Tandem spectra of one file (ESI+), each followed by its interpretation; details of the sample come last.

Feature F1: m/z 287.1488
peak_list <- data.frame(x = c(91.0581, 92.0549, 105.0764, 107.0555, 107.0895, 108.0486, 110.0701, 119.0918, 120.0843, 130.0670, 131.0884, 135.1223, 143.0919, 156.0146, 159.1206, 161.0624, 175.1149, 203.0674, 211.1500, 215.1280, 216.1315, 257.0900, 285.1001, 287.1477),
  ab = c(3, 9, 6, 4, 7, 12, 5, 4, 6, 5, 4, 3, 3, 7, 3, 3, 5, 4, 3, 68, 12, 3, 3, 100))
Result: C12H24NaO6+; most likely C12H24O6 as [M+Na]+. No structure assigned. Class: Carboxylic acids and derivatives. This scan alone may not settle the call. Estimated probability 0.84. It comes off at 214 s.
Fragment ions: 215.1280 C9H20NaO4+ (C3H4O2 lost) | 287.1477 precursor
Candidates for C12H24O6 [M+Na]+, with the chance of each: 0.39 3-[2-[2-(2-propoxyethoxy)ethoxy]ethoxy]propanoic acid, CCCOCCOCCOCCOCCC(=O)O | 0.61 something else

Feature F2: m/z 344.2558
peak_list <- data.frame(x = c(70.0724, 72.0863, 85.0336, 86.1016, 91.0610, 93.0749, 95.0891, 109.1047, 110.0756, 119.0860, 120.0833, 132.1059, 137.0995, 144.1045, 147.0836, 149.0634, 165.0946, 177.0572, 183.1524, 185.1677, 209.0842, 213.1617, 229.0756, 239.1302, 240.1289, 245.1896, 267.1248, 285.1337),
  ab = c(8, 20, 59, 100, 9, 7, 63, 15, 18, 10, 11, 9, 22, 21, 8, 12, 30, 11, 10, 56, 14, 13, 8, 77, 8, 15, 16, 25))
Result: Best ion formula, uncertain: C17H34N3O4+. This scan alone may not settle the call. Some main peaks are unassigned, so the spectrum may be mixed. It comes off at 214 s.

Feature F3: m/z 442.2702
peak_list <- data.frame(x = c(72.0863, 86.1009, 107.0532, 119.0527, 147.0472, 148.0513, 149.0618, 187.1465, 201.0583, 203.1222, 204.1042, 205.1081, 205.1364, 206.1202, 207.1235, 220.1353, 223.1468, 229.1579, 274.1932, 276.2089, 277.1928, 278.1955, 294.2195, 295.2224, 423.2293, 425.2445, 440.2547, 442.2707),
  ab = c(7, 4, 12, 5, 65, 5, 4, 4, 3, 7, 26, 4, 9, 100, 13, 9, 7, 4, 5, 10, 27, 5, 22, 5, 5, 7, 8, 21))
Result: C25H36N3O4+; most likely C25H35N3O4 as [M+H]+. No structure assigned. Class: Phenols. This scan alone may not settle the call. Estimated probability 0.80. It comes off at 213 s.
Fragment ions: 187.1465 C9H19N2O2+ | 204.1042 C12H14NO2+ | 205.1364 C12H17N2O+ | 206.1202 C12H16NO2+ | 220.1353 C13H18NO2+ | 223.1468 C12H19N2O2+ | 274.1932 C16H24N3O+ (C9H12O3 lost) | 276.2089 C16H26N3O+ (C9H10O3 lost) | 277.1928 C16H25N2O2+ (C9H11NO2 lost) | 294.2195 C16H28N3O2+ (C9H8O2 lost) | 425.2445 C25H33N2O4+ (NH3 lost) | 442.2707 precursor
Candidates for C25H35N3O4 [M+H]+, with the chance of each: 0.09 NCCCCN(CCCNC(=O)CCc1ccc(O)cc1)C(=O)CCc1ccc(O)cc1 (in silico) | 0.04 O=C(CCc1ccc(O)cc1)NCCCCNCCCNC(=O)CCc1ccc(O)cc1 (in silico) | 0.87 something else

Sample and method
Organism: Mus musculus
Acquired on: impact
Health: Chagas disease (infected)
Infection phase: post
Time: day 3 post-infection
Material: feces
Latitude and longitude as deposited: 32.84 N, 117.26 W
Treatment: Trypanosoma cruzi infection (CL+Luc)
Method: LC-MS C18 positive ESI, maXis Impact
Extract: 50% methanol
Keywords: Chagas, fecal, Trypanosoma cruzi
